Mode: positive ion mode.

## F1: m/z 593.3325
#1 344.1710/1000 C22H22N3O+
#2 343.1639/875
#3 593.3331/422 C33H45N4O6+ (precursor)
#4 345.1760/308
#5 470.2631/272
#6 468.2484/255 C31H34NO3+
#7 469.2547/213 C28H37O6+
#8 591.3174/89
#9 471.2663/62
#10 346.1797/44
What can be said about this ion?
Ion C33H45N4O6+, likely [M+H]+ of C33H44N4O6; structure open. Estimated probability 0.88. tR 216 s.
Possible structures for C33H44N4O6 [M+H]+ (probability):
- CCC1=C(C)C(=O)NC1CC1=NC(=Cc2[nH]c(CC3NC(=O)C(CC)C3C)c(C)c2CCC(=O)O)C(CCC(=O)O)=C1C (in silico): 0.12
- CCC=C(C)C(Cc1[nH]c(C=C2N=C(CC3NC(=O)C(C)=C3CC)C(C)=C2CCC(=O)O)c(CCC(=O)O)c1C)NC=O: 0.04
- none of these: 0.84

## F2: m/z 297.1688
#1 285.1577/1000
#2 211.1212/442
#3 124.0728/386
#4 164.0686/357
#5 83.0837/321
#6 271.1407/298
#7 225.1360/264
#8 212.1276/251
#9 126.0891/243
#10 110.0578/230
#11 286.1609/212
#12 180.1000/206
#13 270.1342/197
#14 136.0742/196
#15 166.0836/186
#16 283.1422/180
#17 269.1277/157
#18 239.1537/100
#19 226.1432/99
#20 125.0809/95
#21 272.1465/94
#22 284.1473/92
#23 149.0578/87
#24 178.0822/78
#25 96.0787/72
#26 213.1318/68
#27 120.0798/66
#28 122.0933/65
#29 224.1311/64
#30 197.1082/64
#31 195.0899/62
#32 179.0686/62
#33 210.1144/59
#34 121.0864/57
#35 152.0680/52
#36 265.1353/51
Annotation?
Fragments with one fitting formula: 83.0837 C6H11+. tR 216 s.

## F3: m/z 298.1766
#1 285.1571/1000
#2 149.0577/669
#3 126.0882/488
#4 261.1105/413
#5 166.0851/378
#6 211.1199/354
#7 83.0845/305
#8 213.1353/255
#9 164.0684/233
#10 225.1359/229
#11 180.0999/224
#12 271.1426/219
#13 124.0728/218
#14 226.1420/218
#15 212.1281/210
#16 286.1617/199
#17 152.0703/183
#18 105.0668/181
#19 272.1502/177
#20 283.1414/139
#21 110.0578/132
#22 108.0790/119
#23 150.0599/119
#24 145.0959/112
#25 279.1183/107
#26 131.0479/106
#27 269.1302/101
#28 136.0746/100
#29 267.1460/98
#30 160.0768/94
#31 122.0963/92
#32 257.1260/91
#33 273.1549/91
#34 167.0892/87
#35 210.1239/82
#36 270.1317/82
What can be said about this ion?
Fragments with one fitting formula: 136.0746 C8H10NO+, 108.0790 C7H10N+, 83.0845 C6H11+. tR 220 s.

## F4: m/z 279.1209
#1 149.0578/1000 C9H9O2+
#2 105.0684/351 C8H9+
#3 261.1124/326
#4 131.0472/273 C9H7O+
#5 103.0539/132 C8H7+
#6 132.0547/132 C9H8O+•
#7 150.0583/124
#8 231.1467/105
#9 145.0614/102
#10 110.0669/75
#11 173.0595/67
#12 121.0630/65 C8H9O+
#13 113.0570/64
#14 131.0851/64 C10H11+
#15 133.0619/63
#16 107.0822/57
#17 179.0662/57
#18 232.0733/57
#19 169.0636/56 C12H9O+
#20 120.0778/54
#21 157.0971/53
#22 173.1006/53
#23 243.0999/52 C15H15O3+ loss of 2 H2O
Which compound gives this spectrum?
Ion C15H19O5+, likely [M+H]+ of C15H18O5; structure open. Estimated probability 0.83. tR 222 s.
Possible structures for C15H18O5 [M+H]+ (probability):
- CC(CC(=O)CC(C)c1ccc(C(=O)O)cc1)C(=O)O (in silico): 0.15
- none of these: 0.85

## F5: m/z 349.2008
#1 257.1886/1000 C18H25O+ loss of C2H4O4
#2 285.1838/975 C19H25O2+ loss of CH2O2 + H2O
#3 164.1058/898
#4 239.1772/643 C18H23+
#5 303.1927/629 C19H27O3+ loss of CH2O2
#6 166.0847/441
#7 229.1938/326 C17H25+
#8 180.0998/309
#9 121.0980/263
#10 211.1454/252 C16H19+
#11 304.1992/241 C19H28O3+•
#12 105.0667/188
#13 147.1142/180 C11H15+
#14 135.0790/171 C9H11O+
#15 286.1878/169
#16 133.0991/167 C10H13+
#17 122.0959/163
#18 206.1152/162
#19 222.1086/162
#20 173.1291/159
#21 157.1020/145
#22 149.0928/144
#23 119.0829/142
#24 224.1250/138
#25 161.0942/125 C11H13O+
#26 93.0689/122 C7H9+
#27 240.1791/120
#28 126.0916/111
#29 210.0542/110
#30 162.0896/105
#31 267.1743/105
#32 153.0884/104 C9H13O2+
#33 273.1874/104
#34 95.0832/102
#35 132.0795/101
#36 145.1005/99 C11H13+
Annotation?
Ion C20H29O5+, likely [M+H]+ of C20H28O5; structure open. Estimated probability 0.89. tR 223 s.
Possible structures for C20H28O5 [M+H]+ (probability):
- Gibberellin A53, C=C1CC23CC1(O)CCC2C1(C)CCCC(C)(C(=O)O)C1C3C(=O)O: 0.10
- C=C1CC23CC1CCC2C1(CO)CCCC(C)(C(=O)O)C1C3C(=O)O: 0.04
- Gibberellin A14, C=C1CC23CC1CCC2C1(C)CCC(O)C(C)(C(=O)O)C1C3C(=O)O: 0.03
- none of these: 0.83

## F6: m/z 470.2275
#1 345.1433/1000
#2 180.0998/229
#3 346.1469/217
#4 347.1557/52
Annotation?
Formula candidates: C25H32N3O6+ (91% of fragment height). tR 225 s.

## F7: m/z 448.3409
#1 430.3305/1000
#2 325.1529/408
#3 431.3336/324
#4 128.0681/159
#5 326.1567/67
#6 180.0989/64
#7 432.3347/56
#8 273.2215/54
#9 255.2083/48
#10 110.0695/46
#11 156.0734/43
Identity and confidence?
The ion is C27H46NO4+. A better scan would help confirm this. tR 225 s.

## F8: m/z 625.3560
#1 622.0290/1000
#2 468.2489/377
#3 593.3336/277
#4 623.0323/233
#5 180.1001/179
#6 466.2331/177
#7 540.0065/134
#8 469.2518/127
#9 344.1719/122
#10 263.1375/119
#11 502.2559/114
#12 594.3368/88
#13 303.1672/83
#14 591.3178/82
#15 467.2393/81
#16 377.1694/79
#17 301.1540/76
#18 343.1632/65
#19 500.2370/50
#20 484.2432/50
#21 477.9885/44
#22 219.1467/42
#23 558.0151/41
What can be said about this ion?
Ion C34H49N4O7+, likely [M+H]+ of C34H48N4O7; structure open. tR 227 s.

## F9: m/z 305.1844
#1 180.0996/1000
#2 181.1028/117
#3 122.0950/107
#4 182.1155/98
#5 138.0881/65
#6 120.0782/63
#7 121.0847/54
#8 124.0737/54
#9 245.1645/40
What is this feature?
Fragments with one fitting formula: 122.0950 C8H12N+, 121.0847 C5H13O3+. Formula candidates: C17H25N2O3+ (64% of fragment height). tR 228 s.

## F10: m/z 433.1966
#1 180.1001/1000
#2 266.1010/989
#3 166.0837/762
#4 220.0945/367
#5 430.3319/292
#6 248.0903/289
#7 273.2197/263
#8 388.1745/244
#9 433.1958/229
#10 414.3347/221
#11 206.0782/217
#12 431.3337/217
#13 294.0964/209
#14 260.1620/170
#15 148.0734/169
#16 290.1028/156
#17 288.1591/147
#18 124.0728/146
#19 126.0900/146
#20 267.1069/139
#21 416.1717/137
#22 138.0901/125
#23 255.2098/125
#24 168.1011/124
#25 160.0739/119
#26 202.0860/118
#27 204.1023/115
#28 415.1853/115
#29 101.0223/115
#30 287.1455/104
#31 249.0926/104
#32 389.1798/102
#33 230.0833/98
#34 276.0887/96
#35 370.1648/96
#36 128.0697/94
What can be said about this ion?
Mass differences fit H2O to 415.1853, CH3NO to 388.1745. Fragments with one fitting formula: 168.1011 C9H14NO2+, 128.0697 C6H10NO2+, 101.0223 C4H5O3+. tR 229 s.

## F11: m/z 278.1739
#1 86.0952/1000 C5H12N+ (*N1CCCCC1)
#2 149.0575/899 C9H9O2+
#3 168.1370/875 C10H18NO+ (*CCCCC(=O)N1CCCCC1)
#4 278.1739/819 C16H24NO3+ (precursor)
#5 112.0740/616 C6H10NO+ (*C(=O)N1CCCCC1)
#6 123.0412/445
#7 131.0463/338
#8 147.0789/252 C10H11O+
#9 103.0521/172 C8H7+
#10 105.0671/161
#11 87.0983/129
#12 133.0624/121 C9H9O+
#13 69.0682/106 C5H9+
#14 84.0787/98
#15 150.0603/91
#16 119.0841/81 C9H11+
#17 169.1406/80
#18 193.0831/66 C11H13O3+ (*C(=O)CCCCc1ccc(O)c(O)c1)
#19 276.1912/62
#20 107.0833/58 C8H11+
#21 132.0532/56
#22 203.1387/56
#23 242.1472/52
#24 116.0671/50
Best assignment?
[M+H]+ of C16H23NO3, probably O=C(CCCCc1ccc(O)c(O)c1)N1CCCCC1. Estimated probability 0.75. tR 230 s.
Possible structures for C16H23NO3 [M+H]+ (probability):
- O=C(CCCCc1ccc(O)c(O)c1)N1CCCCC1: 0.75
- none of these: 0.25

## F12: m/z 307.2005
#1 182.1155/1000 C10H16NO2+
#2 122.0941/859 C8H12N+
#3 164.1047/163 C10H14NO+
#4 247.1787/153 C15H23N2O+ loss of C2H4O2
#5 183.1190/113
#6 126.0888/83
#7 123.0980/80
#8 83.0840/56 C6H11+
#9 136.1102/45 C9H14N+
Identity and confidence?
Tentative composition C17H27N2O3+. Estimated probability 0.51. tR 231 s.

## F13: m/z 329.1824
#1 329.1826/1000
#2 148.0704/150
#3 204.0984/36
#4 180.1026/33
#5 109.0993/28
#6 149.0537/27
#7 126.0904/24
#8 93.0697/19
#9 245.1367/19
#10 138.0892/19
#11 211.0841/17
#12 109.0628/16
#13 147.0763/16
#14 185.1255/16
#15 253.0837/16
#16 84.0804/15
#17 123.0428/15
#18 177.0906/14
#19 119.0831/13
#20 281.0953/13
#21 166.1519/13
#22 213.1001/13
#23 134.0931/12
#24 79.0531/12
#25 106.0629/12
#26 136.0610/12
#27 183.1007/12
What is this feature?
Tentative composition C17H26N2NaO3+. A better scan would help confirm this. tR 231 s.

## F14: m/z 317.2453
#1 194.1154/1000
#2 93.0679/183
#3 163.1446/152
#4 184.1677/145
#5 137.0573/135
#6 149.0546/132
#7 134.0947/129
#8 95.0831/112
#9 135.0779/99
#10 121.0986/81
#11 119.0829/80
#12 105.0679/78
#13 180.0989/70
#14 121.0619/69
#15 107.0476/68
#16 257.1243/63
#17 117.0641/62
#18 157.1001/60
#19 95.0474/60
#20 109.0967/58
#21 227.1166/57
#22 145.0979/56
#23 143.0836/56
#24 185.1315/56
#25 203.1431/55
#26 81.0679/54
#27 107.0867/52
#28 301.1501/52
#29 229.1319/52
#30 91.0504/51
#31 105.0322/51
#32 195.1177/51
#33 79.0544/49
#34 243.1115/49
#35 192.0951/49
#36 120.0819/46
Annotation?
The ion is C21H33O2+. A better scan would help confirm this. Much of the strong signal is not assigned to this ion. tR 233 s.

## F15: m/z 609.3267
#1 180.0997/1000 C10H14NO2+
#2 303.1687/420 C17H23N2O3+
#3 484.2432/112 C31H34NO4+
#4 181.1029/104
#5 304.1719/91
#6 182.0794/70 C9H12NO3+
#7 124.0737/68 C7H10NO+
What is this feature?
Ion C33H45N4O7+, likely [M+H]+ of C33H44N4O7; structure open. Estimated probability 0.87. tR 237 s.
Possible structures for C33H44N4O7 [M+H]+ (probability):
- CCC1=C(C)C(Cc2[nH]c(Cc3[nH]c(CC4NC(=O)C(C)=C4CCO)c(C)c3CCC(=O)O)c(CCC(=O)O)c2C)NC1=O: 0.30
- CC=C1C(=O)NC(Cc2[nH]c(Cc3[nH]c(=CC4NC(=O)C(C)C4CC)c(=CO)c3CCC(=O)O)c(CCC(=O)O)c2C)C1C: 0.04
- CCC1C(=O)NC(Cc2[nH]c(Cc3[nH]c(C=C4NC(=O)C(C)C4CC)c(C)c3CCC(=O)O)c(CCC(=O)O)c2C)C1=CO: 0.04
- none of these: 0.62

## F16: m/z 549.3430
#1 300.1811/1000 C18H24N2O2+•
#2 299.1740/769 C18H23N2O2+
#3 549.3428/310 C32H45N4O4+ (precursor)
#4 425.2654/218 C27H37O4+
#5 301.1852/208
#6 424.2582/162 C30H34NO+
#7 426.2708/90
#8 547.3284/51
What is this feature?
Ion C32H45N4O4+, likely [M+H]+ of C32H44N4O4; structure open. A better scan would help confirm this. Estimated probability 0.76. tR 238 s.

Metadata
Organism or sample type: Homo sapiens
MS platform: maXis
Material: homogenized human fecal material
Method: positive polarity, maXis Q-TOF
Project: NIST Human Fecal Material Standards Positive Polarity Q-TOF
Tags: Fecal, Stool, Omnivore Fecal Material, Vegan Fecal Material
